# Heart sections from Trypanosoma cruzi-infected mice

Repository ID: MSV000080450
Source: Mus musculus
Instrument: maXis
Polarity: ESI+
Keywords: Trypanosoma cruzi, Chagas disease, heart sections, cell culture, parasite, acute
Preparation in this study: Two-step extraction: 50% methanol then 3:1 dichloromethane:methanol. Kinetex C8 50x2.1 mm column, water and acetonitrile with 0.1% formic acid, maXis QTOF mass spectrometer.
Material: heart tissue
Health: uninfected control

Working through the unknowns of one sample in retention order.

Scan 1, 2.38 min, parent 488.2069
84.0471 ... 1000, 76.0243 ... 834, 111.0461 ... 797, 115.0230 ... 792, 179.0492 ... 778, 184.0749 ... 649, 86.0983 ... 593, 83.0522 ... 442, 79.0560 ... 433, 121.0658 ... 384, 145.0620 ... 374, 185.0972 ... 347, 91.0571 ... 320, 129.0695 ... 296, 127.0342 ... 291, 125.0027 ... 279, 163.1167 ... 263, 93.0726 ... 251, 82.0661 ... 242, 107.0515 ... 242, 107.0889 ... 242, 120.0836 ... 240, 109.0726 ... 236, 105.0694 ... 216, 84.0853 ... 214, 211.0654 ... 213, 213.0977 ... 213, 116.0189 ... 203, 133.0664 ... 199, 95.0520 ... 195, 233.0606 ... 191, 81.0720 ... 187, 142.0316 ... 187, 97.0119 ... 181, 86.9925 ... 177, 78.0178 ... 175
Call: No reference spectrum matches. No confident formula. Small ions: 86.0983 C5H12N+, 81.0720 C6H9+, 79.0560 C6H7+.

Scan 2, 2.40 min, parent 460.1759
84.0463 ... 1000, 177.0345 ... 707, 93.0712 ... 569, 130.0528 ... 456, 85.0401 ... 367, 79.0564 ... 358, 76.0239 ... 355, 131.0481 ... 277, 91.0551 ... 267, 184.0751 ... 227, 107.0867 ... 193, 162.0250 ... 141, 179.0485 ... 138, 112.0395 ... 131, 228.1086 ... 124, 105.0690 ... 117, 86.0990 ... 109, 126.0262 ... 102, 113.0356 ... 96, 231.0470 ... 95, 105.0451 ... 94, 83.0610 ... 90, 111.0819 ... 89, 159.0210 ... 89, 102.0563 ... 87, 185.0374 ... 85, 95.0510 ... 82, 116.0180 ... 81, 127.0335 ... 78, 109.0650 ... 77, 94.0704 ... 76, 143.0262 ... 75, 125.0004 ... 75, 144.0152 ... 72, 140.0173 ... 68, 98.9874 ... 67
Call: Ion formula probably C19H30N3O8S+.
Ranked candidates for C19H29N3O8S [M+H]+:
- CCC=CC=CC(CC(=O)O)SCC(NC(=O)CCC(N)C(=O)O)C(=O)NCC(=O)O (in silico), p=0.10
- something else, p=0.90
Peak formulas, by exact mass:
- m/z 144.0152 CH6NO7+
- m/z 140.0173 C6H6NOS+
- m/z 127.0335 C5H7N2S+
- m/z 125.0004 C4HN2O3+
- m/z 116.0180 C4H6NOS+
- m/z 113.0356 C4H5N2O2+
- m/z 112.0395 C5H6NO2+
- m/z 111.0819 C7H11O+
- m/z 109.0650 C7H9O+
- m/z 107.0867 C8H11+
- m/z 105.0690 C8H9+
- m/z 105.0451 C6H5N2+
- m/z 102.0563 C4H8NO2+
- m/z 95.0510 C6H7O+
- m/z 93.0712 C7H9+
- m/z 91.0551 C7H7+
- m/z 85.0401 C3H5N2O+
- m/z 84.0463 C4H6NO+
- m/z 83.0610 C4H7N2+
- m/z 79.0564 C6H7+
- m/z 76.0239 C2H6NS+

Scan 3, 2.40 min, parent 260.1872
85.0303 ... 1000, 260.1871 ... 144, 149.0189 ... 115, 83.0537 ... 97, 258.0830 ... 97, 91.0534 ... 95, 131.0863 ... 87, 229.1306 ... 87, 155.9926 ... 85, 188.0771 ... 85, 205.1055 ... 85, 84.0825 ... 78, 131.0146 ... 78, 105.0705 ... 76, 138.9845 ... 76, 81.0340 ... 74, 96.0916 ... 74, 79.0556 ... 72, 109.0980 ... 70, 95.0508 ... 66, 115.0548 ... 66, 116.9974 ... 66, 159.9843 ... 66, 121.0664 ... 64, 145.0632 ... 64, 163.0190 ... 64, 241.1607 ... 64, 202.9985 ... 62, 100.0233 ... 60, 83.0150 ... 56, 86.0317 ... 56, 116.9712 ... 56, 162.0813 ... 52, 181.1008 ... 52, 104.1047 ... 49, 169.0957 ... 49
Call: Ion formula probably C13H26NO4+.
Peak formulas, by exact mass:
- m/z 260.1871 C13H26NO4+ precursor
- m/z 131.0863 C10H11+ loss of C3H15NO4
- m/z 121.0664 C8H9O+ loss of C5H17NO3
- m/z 115.0548 C9H7+ loss of C4H19NO4
- m/z 105.0705 C8H9+ loss of C5H17NO4
- m/z 95.0508 C6H7O+ loss of C7H19NO3
- m/z 91.0534 C7H7+ loss of C6H19NO4
- m/z 85.0303 C4H5O2+ loss of C9H21NO2
- m/z 84.0825 C5H10N+ loss of C8H16O4
- m/z 83.0150 C4H3O2+ loss of C9H23NO2
- m/z 81.0340 C5H5O+ loss of C8H21NO3
- m/z 79.0556 C6H7+ loss of C7H19NO4

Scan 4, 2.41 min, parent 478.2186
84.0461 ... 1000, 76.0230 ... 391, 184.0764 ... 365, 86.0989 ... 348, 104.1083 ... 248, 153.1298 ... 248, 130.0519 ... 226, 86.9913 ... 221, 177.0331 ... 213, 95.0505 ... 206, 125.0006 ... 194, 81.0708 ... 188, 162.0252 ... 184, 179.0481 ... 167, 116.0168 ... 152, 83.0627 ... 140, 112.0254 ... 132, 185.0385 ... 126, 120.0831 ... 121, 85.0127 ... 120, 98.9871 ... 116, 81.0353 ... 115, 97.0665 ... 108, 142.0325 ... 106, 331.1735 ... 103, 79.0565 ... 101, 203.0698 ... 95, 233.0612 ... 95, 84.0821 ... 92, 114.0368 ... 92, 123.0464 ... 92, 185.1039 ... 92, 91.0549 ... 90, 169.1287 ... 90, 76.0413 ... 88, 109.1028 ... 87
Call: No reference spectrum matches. No confident formula. Small ions: 109.1028 C8H13+, 104.1083 C5H14NO+, 86.0989 C5H12N+, 84.0821 C5H10N+, 84.0461 C4H6NO+, 83.0627 C4H7N2+, 79.0565 C6H7+, 76.0413 C2H6NO2+. Commonly read as 104.1083 (choline), 86.0989 (leucine or isoleucine immonium), 84.0461 (glutamate or glutamine fragment), though other structures fit.

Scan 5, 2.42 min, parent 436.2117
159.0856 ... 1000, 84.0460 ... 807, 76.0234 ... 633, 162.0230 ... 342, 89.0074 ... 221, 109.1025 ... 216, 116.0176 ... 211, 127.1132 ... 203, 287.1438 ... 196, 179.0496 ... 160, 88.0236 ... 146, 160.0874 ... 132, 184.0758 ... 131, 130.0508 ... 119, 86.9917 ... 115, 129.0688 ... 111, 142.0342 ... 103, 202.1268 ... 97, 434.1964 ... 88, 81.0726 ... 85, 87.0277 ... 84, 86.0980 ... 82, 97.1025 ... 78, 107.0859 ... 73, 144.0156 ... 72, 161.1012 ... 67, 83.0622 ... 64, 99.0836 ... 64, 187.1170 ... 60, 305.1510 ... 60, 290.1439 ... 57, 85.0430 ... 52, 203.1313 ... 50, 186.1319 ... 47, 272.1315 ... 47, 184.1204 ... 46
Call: C18H34N3O7S+; most likely C18H33N3O7S as [M+H]+. No structure assigned.
Ranked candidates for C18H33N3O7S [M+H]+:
- NC(CCC(=O)NC(CSCCCCCCCCO)C(=O)NCC(=O)O)C(=O)O (in silico), p=0.06
- CCCCCC(CCO)SCC(NC(=O)CCC(N)C(=O)O)C(=O)NCC(=O)O (in silico), p=0.05
- Glutamyl-S-(C8H17O)-cysteinylglycine, CCCCCCCC(O)SCC(NC(=O)CCC(N)C(=O)O)C(=O)NCC(=O)O, p=0.03
- something else, p=0.86
Peak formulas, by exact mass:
- m/z 305.1510 C16H21N2O4+ loss of C2H13NO3S
- m/z 203.1313 C10H19O4+
- m/z 202.1268 C10H20NOS+
- m/z 187.1170 C10H19OS+
- m/z 186.1319 C10H20NS+
- m/z 162.0230 C5H8NO3S+
- m/z 161.1012 C8H17OS+
- m/z 159.0856 C8H15OS+
- m/z 144.0156 CH6NO7+
- m/z 130.0508 C5H8NO3+
- m/z 127.1132 C8H15O+
- m/z 116.0176 C4H6NOS+
- m/z 109.1025 C8H13+
- m/z 107.0859 C8H11+
- m/z 97.1025 C7H13+
- m/z 89.0074 C3H5OS+
- m/z 88.0236 C3H6NS+
- m/z 87.0277 C4H7S+
- m/z 86.9917 C3H3OS+
- m/z 86.0980 C5H12N+
- m/z 84.0460 C4H6NO+
- m/z 83.0622 C4H7N2+
- m/z 76.0234 C2H6NS+

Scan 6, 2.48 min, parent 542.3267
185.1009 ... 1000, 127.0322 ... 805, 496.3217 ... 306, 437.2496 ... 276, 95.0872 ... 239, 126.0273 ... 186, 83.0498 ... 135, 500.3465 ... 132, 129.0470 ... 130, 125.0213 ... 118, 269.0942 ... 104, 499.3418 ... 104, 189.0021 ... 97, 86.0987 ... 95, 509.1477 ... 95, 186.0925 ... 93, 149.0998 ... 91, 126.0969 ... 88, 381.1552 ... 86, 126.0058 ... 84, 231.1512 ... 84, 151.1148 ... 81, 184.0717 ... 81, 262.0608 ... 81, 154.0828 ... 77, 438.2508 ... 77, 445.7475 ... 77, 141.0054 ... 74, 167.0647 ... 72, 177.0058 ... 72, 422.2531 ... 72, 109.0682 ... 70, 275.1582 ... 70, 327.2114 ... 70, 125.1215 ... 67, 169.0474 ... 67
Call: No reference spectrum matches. No confident formula. Neutral losses: CH2O2 to 496.3217. Small ions: 151.1148 C10H15O+, 95.0872 C7H11+, 86.0987 C5H12N+.

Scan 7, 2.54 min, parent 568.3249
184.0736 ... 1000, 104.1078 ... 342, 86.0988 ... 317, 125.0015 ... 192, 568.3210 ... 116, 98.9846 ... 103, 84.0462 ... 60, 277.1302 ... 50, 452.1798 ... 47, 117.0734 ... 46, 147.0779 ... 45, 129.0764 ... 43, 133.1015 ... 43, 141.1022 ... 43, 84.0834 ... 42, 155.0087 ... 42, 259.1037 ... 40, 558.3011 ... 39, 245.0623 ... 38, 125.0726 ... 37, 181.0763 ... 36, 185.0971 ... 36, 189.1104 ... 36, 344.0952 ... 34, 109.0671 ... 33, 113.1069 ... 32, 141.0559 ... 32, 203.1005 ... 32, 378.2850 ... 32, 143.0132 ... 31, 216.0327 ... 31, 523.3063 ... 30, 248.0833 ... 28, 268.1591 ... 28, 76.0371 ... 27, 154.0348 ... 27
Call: A weak lead: PC 18:1;O2, C26H50NO10P, [M+H]+. A better scan would help confirm this.
Peak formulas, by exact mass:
- m/z 277.1302 C12H21O7+
- m/z 184.0736 C5H15NO4P+
- m/z 133.1015 C10H13+
- m/z 125.0015 C2H6O4P+
- m/z 104.1078 C5H14NO+
- m/z 98.9846 H4O4P+
- m/z 86.0988 C5H12N+
- m/z 84.0462 C4H6NO+

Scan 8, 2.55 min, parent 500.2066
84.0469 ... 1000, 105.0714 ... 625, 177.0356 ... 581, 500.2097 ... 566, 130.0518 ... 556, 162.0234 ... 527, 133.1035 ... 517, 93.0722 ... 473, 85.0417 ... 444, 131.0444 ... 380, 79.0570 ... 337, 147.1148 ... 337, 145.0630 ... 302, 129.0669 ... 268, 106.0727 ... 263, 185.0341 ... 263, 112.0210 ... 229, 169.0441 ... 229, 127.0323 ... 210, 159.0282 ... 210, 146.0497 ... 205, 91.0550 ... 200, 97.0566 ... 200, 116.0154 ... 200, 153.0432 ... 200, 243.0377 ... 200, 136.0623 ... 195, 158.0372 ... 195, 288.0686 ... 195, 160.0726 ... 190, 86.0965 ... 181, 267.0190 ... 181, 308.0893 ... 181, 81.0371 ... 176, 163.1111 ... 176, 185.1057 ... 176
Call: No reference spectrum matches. No confident formula. Small ions: 93.0722 C7H9+, 86.0965 C5H12N+, 85.0417 C3H5N2O+, 84.0469 C4H6NO+. Commonly read as 86.0965 (leucine or isoleucine immonium), 84.0469 (glutamate or glutamine fragment), though other structures fit.

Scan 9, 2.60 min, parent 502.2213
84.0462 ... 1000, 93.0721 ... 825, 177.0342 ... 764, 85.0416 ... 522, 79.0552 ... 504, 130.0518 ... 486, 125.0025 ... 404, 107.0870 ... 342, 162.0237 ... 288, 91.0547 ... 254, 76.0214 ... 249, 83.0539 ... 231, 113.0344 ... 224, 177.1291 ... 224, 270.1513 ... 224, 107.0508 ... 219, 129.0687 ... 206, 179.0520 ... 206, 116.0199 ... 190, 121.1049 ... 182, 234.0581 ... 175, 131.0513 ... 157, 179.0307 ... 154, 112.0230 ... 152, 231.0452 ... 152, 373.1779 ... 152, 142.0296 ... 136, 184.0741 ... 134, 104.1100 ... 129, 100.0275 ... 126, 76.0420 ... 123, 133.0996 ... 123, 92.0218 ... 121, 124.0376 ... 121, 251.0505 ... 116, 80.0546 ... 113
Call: Ion formula probably C22H36N3O8S+. Class: Carboxylic acids and derivatives. A better scan would help confirm this.
Peak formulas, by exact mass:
- m/z 184.0741 C7H10N3O3+
- m/z 177.1291 C12H17O+
- m/z 162.0237 C5H8NO3S+
- m/z 133.0996 C5H13N2O2+
- m/z 131.0513 C9H7O+
- m/z 130.0518 C5H8NO3+
- m/z 129.0687 C5H9N2O2+
- m/z 113.0344 C4H5N2O2+
- m/z 112.0230 C5H6NS+
- m/z 107.0870 C8H11+
- m/z 107.0508 C7H7O+
- m/z 93.0721 C7H9+
- m/z 91.0547 C7H7+
- m/z 85.0416 C3H5N2O+
- m/z 84.0462 C4H6NO+
- m/z 79.0552 C6H7+
- m/z 76.0214 C2H6NS+

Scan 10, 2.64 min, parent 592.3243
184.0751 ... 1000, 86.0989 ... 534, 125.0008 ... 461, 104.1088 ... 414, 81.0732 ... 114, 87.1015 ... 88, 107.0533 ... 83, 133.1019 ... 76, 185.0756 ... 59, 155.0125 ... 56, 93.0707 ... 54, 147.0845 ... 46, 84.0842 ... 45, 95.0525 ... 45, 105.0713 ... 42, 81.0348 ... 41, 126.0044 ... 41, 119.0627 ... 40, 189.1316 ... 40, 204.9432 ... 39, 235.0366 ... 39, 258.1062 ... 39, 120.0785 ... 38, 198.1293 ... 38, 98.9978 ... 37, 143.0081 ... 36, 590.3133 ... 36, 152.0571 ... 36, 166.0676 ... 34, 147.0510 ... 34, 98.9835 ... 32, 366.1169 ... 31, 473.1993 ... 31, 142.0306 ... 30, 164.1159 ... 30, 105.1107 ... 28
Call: [M+H]+ of C28H50NO10P; a weak lead is 2-(prostaglandin H2)-glycero-3-phosphocholine, CCCCCC(O)C=CC1C2CC(OO2)C1CC=CCCCC(=O)OC(CO)COP(=O)([O-])OCC[N+](C)(C)C or something close to it. Class: Fatty Acyls.
Ranked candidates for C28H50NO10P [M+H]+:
- 2-(prostaglandin H2)-glycero-3-phosphocholine, CCCCCC(O)C=CC1C2CC(OO2)C1CC=CCCCC(=O)OC(CO)COP(=O)([O-])OCC[N+](C)(C)C, p=0.16
- 2-(prostaglandin E2)-glycero-3-phosphocholine, CCCCCC(O)C=CC1C(O)CC(=O)C1CC=CCCCC(=O)OC(CO)COP(=O)([O-])OCC[N+](C)(C)C, p=0.12
- something else, p=0.72
Peak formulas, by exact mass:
- m/z 133.1019 C10H13+
- m/z 125.0008 C2H6O4P+
- m/z 105.0713 C8H9+
- m/z 104.1088 C5H14NO+
- m/z 93.0707 C7H9+
- m/z 86.0989 C5H12N+
- m/z 81.0348 C5H5O+

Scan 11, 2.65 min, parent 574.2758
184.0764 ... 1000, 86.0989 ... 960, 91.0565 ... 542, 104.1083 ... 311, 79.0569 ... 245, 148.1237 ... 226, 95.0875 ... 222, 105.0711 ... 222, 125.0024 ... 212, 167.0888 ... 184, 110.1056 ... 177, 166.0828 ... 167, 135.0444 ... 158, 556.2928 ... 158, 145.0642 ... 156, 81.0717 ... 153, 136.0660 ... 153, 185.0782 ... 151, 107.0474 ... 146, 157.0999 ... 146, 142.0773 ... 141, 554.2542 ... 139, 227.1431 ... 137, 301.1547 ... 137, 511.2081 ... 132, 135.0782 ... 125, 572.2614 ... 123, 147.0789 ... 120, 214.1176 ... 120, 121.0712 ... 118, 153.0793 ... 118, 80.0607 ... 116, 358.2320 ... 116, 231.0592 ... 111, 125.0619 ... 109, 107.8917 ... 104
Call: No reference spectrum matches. No confident formula. Small ions: 104.1083 C5H14NO+, 95.0875 C7H11+, 86.0989 C5H12N+, 81.0717 C6H9+. Commonly read as 104.1083 (choline), 86.0989 (leucine or isoleucine immonium), though other structures fit.

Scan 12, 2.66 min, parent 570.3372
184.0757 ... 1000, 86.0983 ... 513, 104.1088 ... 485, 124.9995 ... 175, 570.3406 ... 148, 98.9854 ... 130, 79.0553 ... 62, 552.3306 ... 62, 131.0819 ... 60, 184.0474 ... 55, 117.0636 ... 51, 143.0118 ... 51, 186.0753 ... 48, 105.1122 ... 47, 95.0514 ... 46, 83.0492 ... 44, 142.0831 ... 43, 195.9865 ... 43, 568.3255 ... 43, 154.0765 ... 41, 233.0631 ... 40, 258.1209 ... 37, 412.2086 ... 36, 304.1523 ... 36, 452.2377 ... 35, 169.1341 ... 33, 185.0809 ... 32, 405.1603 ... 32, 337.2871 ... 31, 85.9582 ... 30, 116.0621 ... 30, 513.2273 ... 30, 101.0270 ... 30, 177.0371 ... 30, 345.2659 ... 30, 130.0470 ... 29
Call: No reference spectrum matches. No confident formula. Small ions: 104.1088 C5H14NO+, 86.0983 C5H12N+. Commonly read as 104.1088 (choline), though other structures fit.

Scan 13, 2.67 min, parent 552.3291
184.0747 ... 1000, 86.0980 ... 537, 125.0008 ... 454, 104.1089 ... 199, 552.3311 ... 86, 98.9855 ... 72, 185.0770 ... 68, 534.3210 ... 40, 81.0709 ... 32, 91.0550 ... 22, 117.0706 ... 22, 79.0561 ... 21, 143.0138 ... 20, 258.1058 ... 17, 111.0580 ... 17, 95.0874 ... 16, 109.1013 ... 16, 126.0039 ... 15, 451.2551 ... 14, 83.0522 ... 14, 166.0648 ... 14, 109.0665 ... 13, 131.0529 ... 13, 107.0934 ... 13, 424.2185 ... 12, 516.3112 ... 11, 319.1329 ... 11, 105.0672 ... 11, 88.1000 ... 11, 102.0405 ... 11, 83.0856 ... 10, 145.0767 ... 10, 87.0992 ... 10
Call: A weak lead: PC 18:1;O, C26H50NO9P, [M+H]+.
Peak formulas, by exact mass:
- m/z 552.3311 C26H51NO9P+ precursor
- m/z 184.0747 C5H15NO4P+
- m/z 125.0008 C2H6O4P+
- m/z 104.1089 C5H14NO+
- m/z 98.9855 H4O4P+
- m/z 86.0980 C5H12N+

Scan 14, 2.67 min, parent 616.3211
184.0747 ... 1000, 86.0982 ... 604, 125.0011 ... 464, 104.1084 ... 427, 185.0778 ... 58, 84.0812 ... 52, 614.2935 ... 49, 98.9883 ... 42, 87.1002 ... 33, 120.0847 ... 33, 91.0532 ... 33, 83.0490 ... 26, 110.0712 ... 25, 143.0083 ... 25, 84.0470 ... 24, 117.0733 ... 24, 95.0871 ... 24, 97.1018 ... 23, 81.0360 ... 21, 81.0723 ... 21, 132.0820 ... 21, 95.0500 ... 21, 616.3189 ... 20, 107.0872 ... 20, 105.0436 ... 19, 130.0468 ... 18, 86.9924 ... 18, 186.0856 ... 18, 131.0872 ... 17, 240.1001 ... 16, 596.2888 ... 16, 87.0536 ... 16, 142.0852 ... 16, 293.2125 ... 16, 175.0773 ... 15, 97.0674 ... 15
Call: A weak lead: LPC 22:6;O3, C30H50NO10P, [M+H]+.
Peak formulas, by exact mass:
- m/z 184.0747 C5H15NO4P+
- m/z 125.0011 C2H6O4P+
- m/z 104.1084 C5H14NO+
- m/z 86.0982 C5H12N+
- m/z 84.0812 C5H10N+

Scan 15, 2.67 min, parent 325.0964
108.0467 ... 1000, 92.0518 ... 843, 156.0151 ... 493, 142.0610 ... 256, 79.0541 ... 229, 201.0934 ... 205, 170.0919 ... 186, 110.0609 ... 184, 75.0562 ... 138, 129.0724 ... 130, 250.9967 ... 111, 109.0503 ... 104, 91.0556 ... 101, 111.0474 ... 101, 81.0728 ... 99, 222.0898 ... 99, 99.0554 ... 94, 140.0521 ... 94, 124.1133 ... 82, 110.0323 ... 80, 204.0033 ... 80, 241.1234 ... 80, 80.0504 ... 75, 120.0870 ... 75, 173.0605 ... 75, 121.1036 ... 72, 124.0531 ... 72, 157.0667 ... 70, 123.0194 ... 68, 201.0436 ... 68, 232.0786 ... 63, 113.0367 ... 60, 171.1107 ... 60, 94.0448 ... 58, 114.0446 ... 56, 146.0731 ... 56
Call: C13H17N4O4S+; most likely C13H16N4O4S as [M+H]+. No structure assigned. Class: Benzene and substituted derivatives. A better scan would help confirm this.
Ranked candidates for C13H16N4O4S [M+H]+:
- CCOc1cc(NS(=O)(=O)c2ccc(N)cc2)nc(OC)n1 (in silico), p=0.14
- CCOc1nc(NS(=O)(=O)c2ccc(N)cc2)cc(OC)n1 (in silico), p=0.04
- something else, p=0.82
Peak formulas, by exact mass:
- m/z 232.0786 C8H14N3O3S+ loss of C5H3NO
- m/z 173.0605 C11H9O2+ loss of C2H8N4O2S
- m/z 170.0919 C7H12N3O2+ loss of C6H5NO2S
- m/z 157.0667 C11H9O+ loss of C2H8N4O3S
- m/z 146.0731 C8H8N3+ loss of C5H9NO4S
- m/z 142.0610 C5H8N3O2+ loss of C8H9NO2S
- m/z 124.1133 C8H14N+
- m/z 123.0194 C5H3N2O2+
- m/z 121.1036 C9H13+
- m/z 113.0367 C4H5N2O2+
- m/z 110.0609 C6H8NO+
- m/z 99.0554 C4H7N2O+
- m/z 91.0556 C7H7+
- m/z 80.0504 C5H6N+
- m/z 79.0541 C6H7+
- m/z 75.0562 C2H7N2O+
